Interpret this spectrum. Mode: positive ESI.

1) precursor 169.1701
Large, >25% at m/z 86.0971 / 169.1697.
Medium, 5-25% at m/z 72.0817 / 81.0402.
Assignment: Likely formula C10H20N2 ([M+H]+, ion C10H21N2+). The spectrum may be mixed. RT 2.8 min.
Chance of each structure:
4-Piperidinopiperidine, C1CCN(C2CCNCC2)CC1 as [M+H]+ (28%)
8-ethyl-8-aza-5-azoniaspiro[4.5]decane, CCN1CC[N+]2(CCCC2)CC1 as [M]+ (3%)
3-propan-2-yl-3-azabicyclo[3.2.1]octan-8-amine, CC(C)N1CC2CCC(C1)C2N as [M+H]+ (3%)
not listed (66%)
Peak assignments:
169.1697 C10H21N2+ (precursor)
86.0971 C5H12N+ loss of C5H9N
72.0817 C4H10N+ loss of C6H11N

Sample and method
Sample origin: Homo sapiens
Acquired on: Thermo Scientific Q Exactive Orbitrap
Sample: method: lipidomics positive mode; clinical group: secondary progressive multiple sclerosis; material: cerebrospinal fluid; time: run-in end (before transplantation); treatment: intracerebroventricular transplantation of allogeneic neural stem cells; time group: REND
Study: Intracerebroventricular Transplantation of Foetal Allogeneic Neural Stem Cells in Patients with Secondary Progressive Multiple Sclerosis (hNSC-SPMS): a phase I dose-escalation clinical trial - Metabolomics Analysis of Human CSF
